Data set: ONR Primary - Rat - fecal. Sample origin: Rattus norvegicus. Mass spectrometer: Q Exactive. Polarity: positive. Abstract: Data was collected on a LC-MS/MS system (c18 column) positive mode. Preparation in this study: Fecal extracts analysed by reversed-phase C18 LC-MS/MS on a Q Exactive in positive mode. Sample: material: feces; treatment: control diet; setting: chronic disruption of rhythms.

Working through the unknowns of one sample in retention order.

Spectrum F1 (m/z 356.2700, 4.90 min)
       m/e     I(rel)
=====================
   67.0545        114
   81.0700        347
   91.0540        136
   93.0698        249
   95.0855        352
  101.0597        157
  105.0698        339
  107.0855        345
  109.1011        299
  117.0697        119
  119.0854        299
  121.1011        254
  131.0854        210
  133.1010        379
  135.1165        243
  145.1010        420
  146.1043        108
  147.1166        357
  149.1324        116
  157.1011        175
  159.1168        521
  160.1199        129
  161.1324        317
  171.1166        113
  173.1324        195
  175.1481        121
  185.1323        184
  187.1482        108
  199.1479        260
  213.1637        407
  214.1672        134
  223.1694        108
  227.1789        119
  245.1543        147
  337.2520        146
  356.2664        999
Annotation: Fragments with one fitting formula: 173.1324 C13H17+, 171.1166 C13H15+, 161.1324 C12H17+, 159.1168 C12H15+, 157.1011 C12H13+, 149.1324 C11H17+, 147.1166 C11H15+, 145.1010 C11H13+, 135.1165 C10H15+, 133.1010 C10H13+, 131.0854 C10H11+, 121.1011 C9H13+, 119.0854 C9H11+, 117.0697 C9H9+, 109.1011 C8H13+, 107.0855 C8H11+, 105.0698 C8H9+, 101.0597 C5H9O2+, 95.0855 C7H11+, 93.0698 C7H9+, 91.0540 C7H7+, 81.0700 C6H9+, 67.0545 C5H7+. Commonly read as 91.0540 (benzyl or tropylium), though other structures fit. Tentative formulas, best first: C22H34N3O+, score 0.10.

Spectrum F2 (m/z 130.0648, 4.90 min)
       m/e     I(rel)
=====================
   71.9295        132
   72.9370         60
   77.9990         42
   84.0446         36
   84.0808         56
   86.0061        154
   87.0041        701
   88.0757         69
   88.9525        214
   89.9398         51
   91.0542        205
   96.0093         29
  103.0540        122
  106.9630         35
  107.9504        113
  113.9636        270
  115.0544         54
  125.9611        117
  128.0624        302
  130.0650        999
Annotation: Mass differences fit HCN to 103.0540. Fragments with one fitting formula: 115.0544 C9H7+, 103.0540 C8H7+.

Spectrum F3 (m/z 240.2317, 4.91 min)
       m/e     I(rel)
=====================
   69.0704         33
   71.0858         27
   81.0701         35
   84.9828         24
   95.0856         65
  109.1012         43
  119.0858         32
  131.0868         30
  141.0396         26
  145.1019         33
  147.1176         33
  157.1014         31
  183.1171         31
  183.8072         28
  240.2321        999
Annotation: The ion is C15H30NO+.

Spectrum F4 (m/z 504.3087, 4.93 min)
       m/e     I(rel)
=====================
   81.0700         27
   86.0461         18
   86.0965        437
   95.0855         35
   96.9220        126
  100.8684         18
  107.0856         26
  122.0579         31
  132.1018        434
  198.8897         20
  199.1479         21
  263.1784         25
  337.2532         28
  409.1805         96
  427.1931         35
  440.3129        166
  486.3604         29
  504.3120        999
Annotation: Fragments with one fitting formula: 132.1018 C6H14NO2+, 107.0856 C8H11+, 95.0855 C7H11+, 86.0965 C5H12N+, 81.0700 C6H9+. Commonly read as 86.0965 (leucine or isoleucine immonium), though other structures fit. Tentative formulas, best first: C25H47NO7P+, score 0.20.

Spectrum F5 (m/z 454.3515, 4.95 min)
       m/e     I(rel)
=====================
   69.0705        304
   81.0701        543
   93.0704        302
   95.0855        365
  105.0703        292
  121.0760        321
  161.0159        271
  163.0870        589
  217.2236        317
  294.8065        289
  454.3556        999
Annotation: C26H48NO5+; most likely C26H44O5 as [M+NH4]+. No structure assigned. A better scan would help confirm this.
Fragment ions: 69.0705 C5H9+; 81.0701 C6H9+; 93.0704 C7H9+; 95.0855 C7H11+; 105.0703 C8H9+; 454.3556 C26H48NO5+ (precursor)

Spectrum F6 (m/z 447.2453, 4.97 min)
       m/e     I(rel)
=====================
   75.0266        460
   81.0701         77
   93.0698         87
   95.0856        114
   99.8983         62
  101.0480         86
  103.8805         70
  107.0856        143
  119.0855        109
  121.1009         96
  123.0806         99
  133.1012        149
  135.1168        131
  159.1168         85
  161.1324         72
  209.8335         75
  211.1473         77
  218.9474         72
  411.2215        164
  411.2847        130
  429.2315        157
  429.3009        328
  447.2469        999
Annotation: Fragments with one fitting formula: 161.1324 C12H17+, 159.1168 C12H15+, 135.1168 C10H15+, 133.1012 C10H13+, 123.0806 C8H11O+, 121.1009 C9H13+, 119.0855 C9H11+, 107.0856 C8H11+, 95.0856 C7H11+, 93.0698 C7H9+, 81.0701 C6H9+.

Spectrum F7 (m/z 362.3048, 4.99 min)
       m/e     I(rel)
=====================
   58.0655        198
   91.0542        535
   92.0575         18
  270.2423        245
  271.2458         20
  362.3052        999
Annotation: [M]+ of C23H40NO2; probably C[N+](C)(CCCCCCCCCCCCCC(=O)O)Cc1ccccc1 or a near isomer. Likely class: Benzene and substituted derivatives.
Fragment ions: 58.0655 C3H8N+; 91.0542 C7H7+; 270.2423 C16H32NO2+ (C7H8 lost); 362.3052 C23H40NO2+ (precursor)
Structure candidates for C23H40NO2 [M]+, most likely first: C[N+](C)(CCCCCCCCCCCCCC(=O)O)Cc1ccccc1 (0.77); not listed (0.23)

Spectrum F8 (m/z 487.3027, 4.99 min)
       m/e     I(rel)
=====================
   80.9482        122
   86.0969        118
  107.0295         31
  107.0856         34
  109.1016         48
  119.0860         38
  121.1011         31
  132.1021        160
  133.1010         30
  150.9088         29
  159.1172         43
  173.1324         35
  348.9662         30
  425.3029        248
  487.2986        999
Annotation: Fragments with one fitting formula: 173.1324 C13H17+, 159.1172 C12H15+, 133.1010 C10H13+, 132.1021 C6H14NO2+, 121.1011 C9H13+, 119.0860 C9H11+, 109.1016 C8H13+, 107.0856 C8H11+, 86.0969 C5H12N+. Commonly read as 86.0969 (leucine or isoleucine immonium), though other structures fit.

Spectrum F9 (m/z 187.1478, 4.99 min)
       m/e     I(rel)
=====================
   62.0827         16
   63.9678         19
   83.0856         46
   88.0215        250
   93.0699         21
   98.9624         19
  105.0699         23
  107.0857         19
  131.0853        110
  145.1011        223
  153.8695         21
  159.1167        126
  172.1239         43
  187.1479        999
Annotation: The ion is C14H19+.
Fragment ions: 83.0856 C6H11+; 93.0699 C7H9+ (C7H10 lost); 105.0699 C8H9+ (C6H10 lost); 107.0857 C8H11+ (C6H8 lost); 131.0853 C10H11+ (C4H8 lost); 145.1011 C11H13+ (C3H6 lost); 159.1167 C12H15+ (C2H4 lost); 172.1239 C13H16+•; 187.1479 C14H19+ (precursor)

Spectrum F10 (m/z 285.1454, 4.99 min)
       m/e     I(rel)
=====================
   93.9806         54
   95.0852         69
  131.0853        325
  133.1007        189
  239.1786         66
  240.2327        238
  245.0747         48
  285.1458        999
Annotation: Best ion formula, uncertain: C16H22NaO3+. Another ion of the same compound would help confirm this.
Fragment ions: 95.0852 C7H11+; 131.0853 C10H11+; 133.1007 C10H13+; 285.1458 C16H22NaO3+ (precursor)

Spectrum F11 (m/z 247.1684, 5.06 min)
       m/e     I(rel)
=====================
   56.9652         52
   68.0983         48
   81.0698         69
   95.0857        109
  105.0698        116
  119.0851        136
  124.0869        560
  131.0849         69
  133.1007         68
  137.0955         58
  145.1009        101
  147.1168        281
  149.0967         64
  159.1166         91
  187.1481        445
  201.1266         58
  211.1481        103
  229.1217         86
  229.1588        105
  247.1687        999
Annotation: The ion is C16H23O2+.
Fragment ions: 81.0698 C6H9+; 95.0857 C7H11+; 105.0698 C8H9+; 119.0851 C9H11+; 131.0849 C10H11+; 133.1007 C10H13+; 137.0955 C9H13O+; 145.1009 C11H13+; 147.1168 C11H15+; 149.0967 C10H13O+ (C6H10O lost); 159.1166 C12H15+ (C4H8O2 lost); 187.1481 C14H19+ (C2H4O2 lost); 201.1266 C14H17O+ (C2H6O lost); 211.1481 C16H19+ (2 H2O lost); 229.1588 C16H21O+ (H2O lost); 247.1687 C16H23O2+ (precursor)

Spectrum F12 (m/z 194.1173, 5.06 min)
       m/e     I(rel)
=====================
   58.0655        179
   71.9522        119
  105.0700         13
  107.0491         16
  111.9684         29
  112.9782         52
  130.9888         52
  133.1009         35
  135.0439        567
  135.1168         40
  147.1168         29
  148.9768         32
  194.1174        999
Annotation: C11H16NO2+; most likely C11H16NO2 as [M]+. No structure assigned.
Fragment ions: 58.0655 C3H8N+; 133.1009 C10H13+ (CH3NO2 lost); 135.0439 C8H7O2+ (C3H9N lost); 135.1168 C10H15+ (CHNO2 lost); 194.1174 C11H16NO2+ (precursor)
Structure candidates for C11H16NO2 [M]+, most likely first: (4-carboxyphenyl)methyl-trimethylazanium, C[N+](C)(C)Cc1ccc(C(=O)O)cc1 (0.48); (3-carboxyphenyl)methyl-trimethylazanium, C[N+](C)(C)Cc1cccc(C(=O)O)c1 (0.03); not listed (0.49)

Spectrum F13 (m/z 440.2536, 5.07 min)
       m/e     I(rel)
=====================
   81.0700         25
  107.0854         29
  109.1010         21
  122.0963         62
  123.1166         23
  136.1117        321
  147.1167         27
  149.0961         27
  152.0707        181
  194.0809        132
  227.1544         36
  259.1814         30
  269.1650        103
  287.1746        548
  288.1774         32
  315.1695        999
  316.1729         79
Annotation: Best ion formula, uncertain: C25H34N3O4+. Another ion of the same compound would help confirm this.
Fragment ions: 122.0963 C8H12N+; 136.1117 C9H14N+; 152.0707 C8H10NO2+; 194.0809 C10H12NO3+; 269.1650 C17H21N2O+; 287.1746 C17H23N2O2+; 315.1695 C18H23N2O3+

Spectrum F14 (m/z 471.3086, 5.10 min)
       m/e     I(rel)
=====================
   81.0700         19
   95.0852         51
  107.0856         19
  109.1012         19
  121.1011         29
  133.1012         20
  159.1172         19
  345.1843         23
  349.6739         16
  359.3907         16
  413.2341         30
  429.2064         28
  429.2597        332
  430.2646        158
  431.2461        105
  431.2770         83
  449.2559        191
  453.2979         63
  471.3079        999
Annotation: C27H44NaO5+; most likely C27H44O5 as [M+Na]+. No structure assigned.
Fragment ions: 81.0700 C6H9+; 95.0852 C7H11+; 107.0856 C8H11+; 109.1012 C8H13+; 121.1011 C9H13+; 133.1012 C10H13+; 159.1172 C12H15+; 429.2597 C24H38NaO5+ (C3H6 lost); 453.2979 C27H42NaO4+ (H2O lost); 471.3079 C27H44NaO5+ (precursor)
Structure candidates for C27H44O5 [M+Na]+, most likely first: 2-Deoxyecdysone, CC(C(O)CCC(C)(C)O)C1CCC2(O)C3=CC(=O)C4CC(O)CCC4(C)C3CCC12C (0.15); not listed (0.85)

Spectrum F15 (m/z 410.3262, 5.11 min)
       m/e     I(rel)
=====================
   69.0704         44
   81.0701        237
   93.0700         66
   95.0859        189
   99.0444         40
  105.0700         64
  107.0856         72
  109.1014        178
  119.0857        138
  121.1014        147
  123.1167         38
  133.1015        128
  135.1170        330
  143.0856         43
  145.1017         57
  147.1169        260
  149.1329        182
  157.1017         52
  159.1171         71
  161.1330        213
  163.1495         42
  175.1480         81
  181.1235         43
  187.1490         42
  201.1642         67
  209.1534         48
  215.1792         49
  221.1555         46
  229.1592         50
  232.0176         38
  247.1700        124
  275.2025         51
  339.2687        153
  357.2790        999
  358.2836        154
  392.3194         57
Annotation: [M+NH4]+ of C24H40O4; probably Deoxycholic acid, CC(CCC(=O)O)C1CCC2C3CCC4CC(O)CCC4(C)C3CC(O)C12C or a near isomer. Likely class: Steroids and steroid derivatives.
Fragment ions: 69.0704 C5H9+; 81.0701 C6H9+; 93.0700 C7H9+; 95.0859 C7H11+; 105.0700 C8H9+; 107.0856 C8H11+; 109.1014 C8H13+; 119.0857 C9H11+; 121.1014 C9H13+; 133.1015 C10H13+; 135.1170 C10H15+; 143.0856 C11H11+; 145.1017 C11H13+; 147.1169 C11H15+; 149.1329 C11H17+; 157.1017 C12H13+; 159.1171 C12H15+; 161.1330 C12H17+; 175.1480 C13H19+; 187.1490 C14H19+; 201.1642 C15H21+; 209.1534 C13H21O2+; 215.1792 C16H23+; 339.2687 C24H35O+ (H9NO3 lost); 357.2790 C24H37O2+ (2 H2O + NH3 lost)
Structure candidates for C24H40O4 [M+NH4]+, most likely first: Deoxycholic acid, CC(CCC(=O)O)C1CCC2C3CCC4CC(O)CCC4(C)C3CC(O)C12C (0.20); Hyodeoxycholic acid, CC(CCC(=O)O)C1CCC2C3CC(O)C4CC(O)CCC4(C)C3CCC12C (0.08); ChenoDeoxyCholic acid, CC(CCC(=O)O)C1CCC2C3C(O)CC4CC(O)CCC4(C)C3CCC12C (0.08); CC(CCC(=O)O)C1CCC2C3CCC4CC(O)CCC4(C)C3C(O)CC12C (0.04); 11beta,12beta-Dihydroxy-5beta-cholan-24-oic Acid, CC(CCC(=O)O)C1CCC2C3CCC4CCCCC4(C)C3C(O)C(O)C12C (0.04); not listed (0.56)

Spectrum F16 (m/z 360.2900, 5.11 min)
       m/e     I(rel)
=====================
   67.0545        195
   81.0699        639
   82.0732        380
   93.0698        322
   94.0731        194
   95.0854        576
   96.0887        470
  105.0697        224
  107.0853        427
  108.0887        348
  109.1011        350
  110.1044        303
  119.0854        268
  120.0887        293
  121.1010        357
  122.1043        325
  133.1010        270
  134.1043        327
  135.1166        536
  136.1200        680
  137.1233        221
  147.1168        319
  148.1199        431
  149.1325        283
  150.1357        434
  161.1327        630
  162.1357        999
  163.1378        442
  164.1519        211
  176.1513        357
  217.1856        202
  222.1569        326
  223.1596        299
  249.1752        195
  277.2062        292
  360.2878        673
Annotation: Fragments with one fitting formula: 161.1327 C12H17+, 149.1325 C11H17+, 147.1168 C11H15+, 135.1166 C10H15+, 133.1010 C10H13+, 121.1010 C9H13+, 119.0854 C9H11+, 109.1011 C8H13+, 107.0853 C8H11+, 105.0697 C8H9+, 95.0854 C7H11+, 93.0698 C7H9+, 81.0699 C6H9+, 67.0545 C5H7+.
